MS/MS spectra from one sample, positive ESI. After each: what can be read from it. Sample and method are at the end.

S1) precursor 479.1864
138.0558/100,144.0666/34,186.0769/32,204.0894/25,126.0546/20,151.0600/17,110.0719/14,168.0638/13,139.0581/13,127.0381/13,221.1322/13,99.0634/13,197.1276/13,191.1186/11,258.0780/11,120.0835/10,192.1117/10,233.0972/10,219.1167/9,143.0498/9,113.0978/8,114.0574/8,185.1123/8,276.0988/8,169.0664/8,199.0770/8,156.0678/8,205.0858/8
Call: C19H31N2O12+; most likely C19H30N2O12 as [M+H]+. No structure assigned. Elutes at 0.7 min.
Annotated peaks: 258.0780 C14H12NO4+; 233.0972 C17H13O+; 221.1322 C17H17+; 219.1167 C17H15+; 205.0858 C12H13O3+; 199.0770 C13H11O2+; 197.1276 C10H17N2O2+; 191.1186 C11H15N2O+; 186.0769 C8H12NO4+; 151.0600 C5H11O5+; 144.0666 C6H10NO3+; 143.0498 C10H7O+; 138.0558 C7H8NO2+; 127.0381 C6H7O3+; 126.0546 C6H8NO2+
Structure candidates, most likely first: (NAG)(NAM)-None, CC(=O)NC1C(OC2C(CO)OC(O)C(NC(C)=O)C2OC(C)C(=O)O)OC(CO)C(O)C1O as [M+H-H2O]+: 0.14; (NAG)(anNAM)-None, CC(=O)NC1C(OC2C3COC(O3)C(NC(C)=O)C2OC(C)C(=O)O)OC(CO)C(O)C1O as [M+H]+: 0.10; something else: 0.76

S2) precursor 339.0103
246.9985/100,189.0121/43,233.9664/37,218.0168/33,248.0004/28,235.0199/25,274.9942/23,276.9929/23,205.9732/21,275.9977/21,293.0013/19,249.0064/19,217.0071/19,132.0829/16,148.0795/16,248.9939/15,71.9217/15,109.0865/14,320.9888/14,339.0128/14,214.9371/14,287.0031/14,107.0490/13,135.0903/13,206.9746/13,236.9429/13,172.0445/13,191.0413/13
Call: Candidate ion formulas, none certain: C10H12ClF3KN2O3+, score 0.10. Losses from the precursor: CH2O2 + H2O to 274.9942. Elutes at 3.9 min.

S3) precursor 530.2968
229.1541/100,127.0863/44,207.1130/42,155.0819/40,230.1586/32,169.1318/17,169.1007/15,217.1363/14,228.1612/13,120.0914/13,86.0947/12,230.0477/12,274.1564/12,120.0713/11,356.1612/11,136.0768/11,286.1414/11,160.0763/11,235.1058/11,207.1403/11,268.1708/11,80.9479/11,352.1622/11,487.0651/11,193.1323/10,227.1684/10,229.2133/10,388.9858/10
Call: Ion formula probably C27H40N5O6+. A better scan would help confirm this. Elutes at 4.0 min.
Annotated peaks: 356.1612 C19H22N3O4+; 352.1622 C15H22N5O5+; 268.1708 C18H22NO+; 229.1541 C11H21N2O3+; 228.1612 C12H22NO3+; 207.1130 C11H15N2O2+; 169.1007 C13H13+; 160.0763 C10H10NO+; 155.0819 C7H11N2O2+; 136.0768 C8H10NO+; 127.0863 C6H11N2O+
Structure candidates for C27H39N5O6 [M+H]+, most likely first: CCC(C)C(NC(=O)C1CCCN1C(=O)C(Cc1ccccc1)NC(=O)C1CCCN1C(=O)CN)C(=O)O: 0.10; CC(C)CC(NC(=O)C1CCCN1C(=O)C(Cc1ccccc1)NC(=O)C1CCCN1C(=O)CN)C(=O)O: 0.05; something else: 0.85

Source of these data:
Study organism: Homo sapiens
Instrument: maXis
Preparation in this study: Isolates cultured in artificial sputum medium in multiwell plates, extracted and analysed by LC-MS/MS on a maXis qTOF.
Material: culture
Medium: artificial sputum medium
Dataset: CF Strains ASM Media
